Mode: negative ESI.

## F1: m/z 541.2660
541.265:1.00[C27H41O11- (precursor)] 366.100:0.03 337.060:0.03 336.855:0.03 317.877:0.03
294.887:0.05 278.914:0.06 268.886:0.09 268.868:0.09 249.889:0.03
246.074:0.05[C10H14O7-•] 216.944:0.02 201.037:0.03 193.035:0.22[C6H9O7-] 175.024:0.04[C6H7O6-]
174.956:0.12 145.930:0.06 131.035:0.02[C5H7O4-] 116.928:0.03 115.040:0.07[C5H7O3-]
113.024:0.15[C5H5O3-] 112.985:0.03 89.024:0.02[C3H5O3-] 85.029:0.05[C4H5O2-] 75.008:0.05[C2H3O3-]
72.993:0.02[C2HO3-] 71.014:0.03[C3H3O2-] 59.014:0.03[C2H3O2-]
-> Best ion formula, uncertain: C27H41O11-. CE 30.

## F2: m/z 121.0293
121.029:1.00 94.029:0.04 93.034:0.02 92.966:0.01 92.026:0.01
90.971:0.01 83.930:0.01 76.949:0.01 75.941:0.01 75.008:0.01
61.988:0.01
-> Composition C7H5O2-; not identified further. CE 20.

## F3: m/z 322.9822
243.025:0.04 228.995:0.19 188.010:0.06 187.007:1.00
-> Tentative formulas, best first: C8H7N2O10S-, score 0.20. CE 20.

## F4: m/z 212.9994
177.903:0.07 169.123:0.05 166.993:0.54[C3HF6O- (loss of CH2O2)] 151.112:0.03 133.029:0.04
125.873:1.00 123.878:0.04 118.924:0.04 107.050:0.02 68.996:0.65[CF3-]
-> Composition C4H3F6O3-; not identified further. This scan alone may not settle the call. CE 25.

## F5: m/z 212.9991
132.045:0.03 125.873:0.07 118.924:0.04 93.034:0.02 79.957:0.05
68.996:1.00[CF3-]
-> Composition C4H3F6O3-; not identified further. This scan alone may not settle the call. CE 50.

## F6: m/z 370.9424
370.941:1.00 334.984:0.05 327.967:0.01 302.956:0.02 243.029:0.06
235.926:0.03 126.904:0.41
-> Reads as inorganic or metal-containing ion. CE 10.

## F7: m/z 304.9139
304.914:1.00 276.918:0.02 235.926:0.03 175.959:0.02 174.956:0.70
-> Reads as inorganic or metal-containing ion. CE 10.

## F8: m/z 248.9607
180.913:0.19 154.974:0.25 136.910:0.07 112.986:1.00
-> Reads as inorganic or metal-containing ion. CE 20.

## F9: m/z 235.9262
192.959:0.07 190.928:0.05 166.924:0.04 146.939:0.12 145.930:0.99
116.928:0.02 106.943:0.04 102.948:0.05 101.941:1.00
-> Reads as inorganic or metal-containing ion. CE 20.

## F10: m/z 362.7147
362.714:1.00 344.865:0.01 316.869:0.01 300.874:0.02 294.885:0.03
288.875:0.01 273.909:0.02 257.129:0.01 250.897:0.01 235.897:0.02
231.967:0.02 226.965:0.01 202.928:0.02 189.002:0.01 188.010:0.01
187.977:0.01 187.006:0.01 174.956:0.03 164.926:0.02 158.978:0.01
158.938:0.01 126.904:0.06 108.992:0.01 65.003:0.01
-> Reads as inorganic or metal-containing ion. CE 20.

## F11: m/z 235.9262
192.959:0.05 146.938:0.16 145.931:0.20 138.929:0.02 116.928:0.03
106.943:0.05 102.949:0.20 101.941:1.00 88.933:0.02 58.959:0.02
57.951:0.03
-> Reads as inorganic or metal-containing ion. CE 30.

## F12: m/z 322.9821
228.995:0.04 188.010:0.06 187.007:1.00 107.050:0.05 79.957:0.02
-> Fragments with one fitting formula: 107.050 C7H7O-. Tentative formulas, best first: C8H7N2O10S-, score 0.10. CE 30.

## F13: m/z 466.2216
466.221:1.00[C20H37NO9P- (precursor)] 434.195:0.12[C19H33NO8P- (loss of CH4O)] 407.147:0.09[C17H28O9P- (loss of C3H9N)] 242.079:0.02 241.145:0.09[C13H21O4-]
228.132:0.02 227.129:0.23[C12H19O4-] 224.069:0.10[C7H15NO5P-] 209.118:0.02 187.007:0.06
168.043:0.02 166.132:0.06 165.128:0.72[C11H17O-] 152.996:0.03 122.985:0.02
-> A weak lead: LPC 12:2;O2, C20H38NO9P, [M-H]-. This scan alone may not settle the call. CE 20.

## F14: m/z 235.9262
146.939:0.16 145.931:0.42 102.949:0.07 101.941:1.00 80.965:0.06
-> Reads as inorganic or metal-containing ion. CE 25.

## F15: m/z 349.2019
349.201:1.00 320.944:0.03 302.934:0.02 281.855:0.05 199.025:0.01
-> Best ion formula, uncertain: C20H29O5-. CE 10.

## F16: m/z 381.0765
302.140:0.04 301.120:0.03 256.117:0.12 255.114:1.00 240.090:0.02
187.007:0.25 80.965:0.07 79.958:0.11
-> Tentative formulas, best first: C16H17N2O7S-, score 0.77. Top candidate: [M-H]- of C16H18N2O7S. Assuming C16H17N2O7S-: peaks explained: 255.114 C15H15N2O2-, 187.007 C7H7O4S-, 80.965 HO3S-. CE 25.

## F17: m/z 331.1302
269.129:0.02 254.106:0.09 253.098:0.07[C15H13N2O2- (loss of C2H6O3)] 239.083:0.09[C14H11N2O2- (loss of C3H8O3)] 190.087:0.02
189.103:0.04 188.108:0.14[C12H14NO-] 176.071:0.04[C10H10NO2-] 172.077:0.12[C11H10NO-] 164.071:0.03
160.064:0.44[C9H8N2O-•] 149.080:0.07 148.077:1.00[C9H10NO-] 146.098:0.15[C10H12N-] 146.061:0.03
136.077:0.07[C8H10NO-] 134.061:0.24[C8H8NO-] 133.053:0.03 130.066:0.02 122.061:0.20[C7H8NO-]
110.061:0.02 108.045:0.03 83.050:0.24[C5H7O-]
-> Likely formula C17H20N2O5 ([M-H]-, ion C17H19N2O5-). CE 50.

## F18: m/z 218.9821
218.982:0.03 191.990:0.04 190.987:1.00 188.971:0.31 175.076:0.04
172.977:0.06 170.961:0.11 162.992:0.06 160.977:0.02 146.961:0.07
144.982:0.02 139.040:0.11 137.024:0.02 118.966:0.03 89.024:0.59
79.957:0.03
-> Reads as inorganic or metal-containing ion. CE 25.

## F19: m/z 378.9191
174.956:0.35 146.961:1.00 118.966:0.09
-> Reads as inorganic or metal-containing ion. This scan alone may not settle the call. CE 50.

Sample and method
Species named by the depositors: Homo sapiens
Study: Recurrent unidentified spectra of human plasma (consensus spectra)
